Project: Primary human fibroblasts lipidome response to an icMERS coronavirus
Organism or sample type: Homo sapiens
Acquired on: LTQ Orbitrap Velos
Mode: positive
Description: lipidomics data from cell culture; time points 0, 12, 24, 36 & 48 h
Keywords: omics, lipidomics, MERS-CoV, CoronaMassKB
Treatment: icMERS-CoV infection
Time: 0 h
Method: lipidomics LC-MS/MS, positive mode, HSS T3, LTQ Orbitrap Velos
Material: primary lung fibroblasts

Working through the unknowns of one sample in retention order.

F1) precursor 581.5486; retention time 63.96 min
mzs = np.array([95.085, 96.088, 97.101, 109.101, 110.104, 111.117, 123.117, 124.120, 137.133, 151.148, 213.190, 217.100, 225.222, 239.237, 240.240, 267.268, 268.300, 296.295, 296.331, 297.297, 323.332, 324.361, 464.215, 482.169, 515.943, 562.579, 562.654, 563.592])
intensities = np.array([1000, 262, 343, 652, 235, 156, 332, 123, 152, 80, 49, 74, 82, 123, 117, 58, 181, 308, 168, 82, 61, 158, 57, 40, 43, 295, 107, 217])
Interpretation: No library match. Tentative formulas, best first: C37H73O4+ 0.33. Low-mass fragments fit 151.148 C11H19+, 137.133 C10H17+, 123.117 C9H15+, 111.117 C8H15+, 109.101 C8H13+, 97.101 C7H13+, 95.085 C7H11+.

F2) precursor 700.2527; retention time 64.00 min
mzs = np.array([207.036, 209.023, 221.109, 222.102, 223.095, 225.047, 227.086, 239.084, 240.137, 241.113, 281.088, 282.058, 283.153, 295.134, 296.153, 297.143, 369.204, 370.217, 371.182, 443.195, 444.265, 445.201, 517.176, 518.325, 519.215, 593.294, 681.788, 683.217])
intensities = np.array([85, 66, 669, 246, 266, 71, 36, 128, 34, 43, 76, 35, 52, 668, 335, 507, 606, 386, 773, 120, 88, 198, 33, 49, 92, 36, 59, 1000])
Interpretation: Likely siloxane background ion. This scan alone may not settle the call.

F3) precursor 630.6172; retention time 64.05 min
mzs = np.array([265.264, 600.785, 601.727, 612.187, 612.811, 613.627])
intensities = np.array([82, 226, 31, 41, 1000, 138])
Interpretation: Likely inorganic or metal-containing ion.

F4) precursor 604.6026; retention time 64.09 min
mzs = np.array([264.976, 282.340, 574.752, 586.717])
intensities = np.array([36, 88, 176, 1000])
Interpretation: Ion formula C40H78NO2+; adduct and structure open. This scan alone may not settle the call. Much of the strong signal is not assigned to this ion.

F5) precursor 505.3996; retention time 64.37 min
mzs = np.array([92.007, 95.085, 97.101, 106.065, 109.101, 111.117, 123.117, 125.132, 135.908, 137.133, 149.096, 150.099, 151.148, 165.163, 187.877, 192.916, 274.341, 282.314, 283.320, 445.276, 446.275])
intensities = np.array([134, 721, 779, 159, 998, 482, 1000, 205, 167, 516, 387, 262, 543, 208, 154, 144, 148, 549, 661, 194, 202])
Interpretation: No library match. Tentative formulas, best first: C30H53N2O4+ 0.54. The first would be C30H52N2O4 as [M+H]+. If C30H53N2O4+: fragments: 282.314 C19H40N+, 165.163 C12H21+, 151.148 C11H19+, 149.096 C10H13O+, 137.133 C10H17+, 125.132 C9H17+, 123.117 C9H15+, 111.117 C8H15+, 109.101 C8H13+, 106.065 C7H8N+, 97.101 C7H13+, 95.085 C7H11+.

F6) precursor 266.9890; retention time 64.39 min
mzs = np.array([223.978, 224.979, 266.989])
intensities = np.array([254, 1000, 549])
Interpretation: Likely inorganic or metal-containing ion.

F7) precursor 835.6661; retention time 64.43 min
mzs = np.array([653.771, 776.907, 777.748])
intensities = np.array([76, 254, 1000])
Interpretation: Ion formula C47H93N2NaO6P+; adduct and structure open. This scan alone may not settle the call. Much of the strong signal is not assigned to this ion.

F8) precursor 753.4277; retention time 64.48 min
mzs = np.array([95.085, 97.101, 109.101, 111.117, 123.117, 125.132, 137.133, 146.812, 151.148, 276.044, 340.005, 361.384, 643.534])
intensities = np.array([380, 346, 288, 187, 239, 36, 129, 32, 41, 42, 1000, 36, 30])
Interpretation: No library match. Formula: undetermined. Low-mass fragments fit 137.133 C10H17+, 123.117 C9H15+, 111.117 C8H15+, 109.101 C8H13+, 97.101 C7H13+, 95.085 C7H11+.

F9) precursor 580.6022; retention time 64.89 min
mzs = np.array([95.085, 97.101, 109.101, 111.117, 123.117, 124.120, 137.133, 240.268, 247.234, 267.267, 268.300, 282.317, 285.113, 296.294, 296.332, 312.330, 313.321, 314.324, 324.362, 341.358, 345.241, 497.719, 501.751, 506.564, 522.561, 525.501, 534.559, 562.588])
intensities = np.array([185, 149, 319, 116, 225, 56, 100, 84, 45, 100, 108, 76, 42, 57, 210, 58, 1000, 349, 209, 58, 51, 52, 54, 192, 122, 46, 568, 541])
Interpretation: Ion C38H78NO2+, likely [M+H]+ of C38H77NO2; structure open. This scan alone may not settle the call.
Peaks:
534.559 = C36H72NO+ (C2H6O lost)
522.561 = C35H72NO+ (C3H6O lost)
506.564 = C35H72N+ (C3H6O2 lost)
324.362 = C22H46N+
296.332 = C20H42N+
296.294 = C19H38NO+
268.300 = C18H38N+
267.267 = C18H35O+
240.268 = C16H34N+
137.133 = C10H17+
123.117 = C9H15+
111.117 = C8H15+
109.101 = C8H13+
97.101 = C7H13+
95.085 = C7H11+

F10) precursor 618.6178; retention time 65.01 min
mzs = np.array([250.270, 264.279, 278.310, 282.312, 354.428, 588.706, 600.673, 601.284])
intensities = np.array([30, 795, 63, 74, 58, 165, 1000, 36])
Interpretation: Ion formula C41H80NO2+; adduct and structure open. This scan alone may not settle the call. Much of the strong signal is not assigned to this ion.

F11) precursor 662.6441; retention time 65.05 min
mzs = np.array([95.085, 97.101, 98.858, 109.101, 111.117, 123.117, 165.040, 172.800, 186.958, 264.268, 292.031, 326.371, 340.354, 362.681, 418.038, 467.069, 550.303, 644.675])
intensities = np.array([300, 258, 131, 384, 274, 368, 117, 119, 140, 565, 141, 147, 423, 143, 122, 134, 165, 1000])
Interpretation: Tentative composition C43H84NO3+.

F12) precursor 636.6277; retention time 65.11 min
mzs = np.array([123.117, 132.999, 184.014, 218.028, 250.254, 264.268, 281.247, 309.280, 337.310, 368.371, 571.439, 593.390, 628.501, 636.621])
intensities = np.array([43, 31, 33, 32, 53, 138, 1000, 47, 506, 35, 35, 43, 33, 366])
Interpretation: Probably Cer 41:1;O2, C41H81NO3, as [M+H]+.
Peaks:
337.310 = C22H41O2+
281.247 = C18H33O2+
264.268 = C18H34N+
250.254 = C17H32N+
123.117 = C9H15+

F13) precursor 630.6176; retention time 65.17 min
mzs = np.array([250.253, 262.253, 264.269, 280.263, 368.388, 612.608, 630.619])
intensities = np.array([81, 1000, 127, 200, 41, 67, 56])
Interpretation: Tentatively the lipid Cer 42:2;O2 (C42H81NO3, [M+H-H2O]+).
Peaks:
630.619 = C42H80NO2+ (precursor)
612.608 = C42H78NO+ (H2O lost)
368.388 = C24H50NO+
280.263 = C18H34NO+
264.269 = C18H34N+
262.253 = C18H32N+
250.253 = C17H32N+

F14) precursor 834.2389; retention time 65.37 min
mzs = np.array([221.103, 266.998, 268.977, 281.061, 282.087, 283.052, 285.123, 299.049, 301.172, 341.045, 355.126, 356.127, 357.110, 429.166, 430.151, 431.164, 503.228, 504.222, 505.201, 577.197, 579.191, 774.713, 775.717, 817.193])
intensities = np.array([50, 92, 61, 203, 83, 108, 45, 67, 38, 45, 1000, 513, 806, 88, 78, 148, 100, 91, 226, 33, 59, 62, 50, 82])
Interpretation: Likely siloxane background ion. This scan alone may not settle the call.

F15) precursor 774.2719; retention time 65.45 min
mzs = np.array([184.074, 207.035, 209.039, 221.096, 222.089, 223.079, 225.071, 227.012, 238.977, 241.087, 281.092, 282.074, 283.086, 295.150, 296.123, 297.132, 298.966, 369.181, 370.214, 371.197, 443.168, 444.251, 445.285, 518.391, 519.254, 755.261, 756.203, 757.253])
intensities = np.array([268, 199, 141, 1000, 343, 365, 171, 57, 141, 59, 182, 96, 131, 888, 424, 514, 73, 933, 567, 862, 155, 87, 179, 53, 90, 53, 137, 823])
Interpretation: Likely siloxane background ion. This scan alone may not settle the call.

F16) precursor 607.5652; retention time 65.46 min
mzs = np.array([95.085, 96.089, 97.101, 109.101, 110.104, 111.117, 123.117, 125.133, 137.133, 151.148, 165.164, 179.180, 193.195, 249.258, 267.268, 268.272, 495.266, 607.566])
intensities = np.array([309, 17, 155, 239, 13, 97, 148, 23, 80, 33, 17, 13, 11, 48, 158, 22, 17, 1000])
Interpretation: Ion formula C39H75O4+; adduct and structure open. Class: Glycerolipids.
Peaks:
607.566 = C39H75O4+ (precursor)
267.268 = C18H35O+
249.258 = C18H33+
179.180 = C13H23+
165.164 = C12H21+
151.148 = C11H19+
137.133 = C10H17+
125.133 = C9H17+
123.117 = C9H15+
111.117 = C8H15+
109.101 = C8H13+
97.101 = C7H13+
95.085 = C7H11+

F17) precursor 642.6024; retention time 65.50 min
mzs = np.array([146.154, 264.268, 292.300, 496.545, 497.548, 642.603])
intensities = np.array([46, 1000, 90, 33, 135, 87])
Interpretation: Probably Cer 39:0;O4, C39H79NO5, as [M+H]+.
Peaks:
642.603 = C39H80NO5+ (precursor)
292.300 = C20H38N+
264.268 = C18H34N+
146.154 = C8H20NO+

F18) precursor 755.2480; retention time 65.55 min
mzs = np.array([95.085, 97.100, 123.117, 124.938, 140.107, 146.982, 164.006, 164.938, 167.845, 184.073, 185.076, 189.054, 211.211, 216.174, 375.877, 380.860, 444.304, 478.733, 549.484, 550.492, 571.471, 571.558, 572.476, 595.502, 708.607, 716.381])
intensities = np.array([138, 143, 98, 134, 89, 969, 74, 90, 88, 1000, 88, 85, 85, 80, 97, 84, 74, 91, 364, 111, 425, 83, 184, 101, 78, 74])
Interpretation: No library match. Formula: undetermined. Low-mass fragments fit 140.107 C8H14NO+, 123.117 C9H15+, 95.085 C7H11+.

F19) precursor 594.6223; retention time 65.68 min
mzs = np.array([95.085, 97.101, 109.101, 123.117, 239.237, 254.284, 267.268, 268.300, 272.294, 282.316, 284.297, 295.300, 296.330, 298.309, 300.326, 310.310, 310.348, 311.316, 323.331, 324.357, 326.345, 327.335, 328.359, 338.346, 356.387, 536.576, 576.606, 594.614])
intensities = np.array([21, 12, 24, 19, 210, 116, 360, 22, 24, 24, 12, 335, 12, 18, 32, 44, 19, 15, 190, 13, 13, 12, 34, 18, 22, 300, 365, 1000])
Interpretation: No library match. Formula: undetermined. Low-mass fragments fit 123.117 C9H15+, 109.101 C8H13+, 95.085 C7H11+.
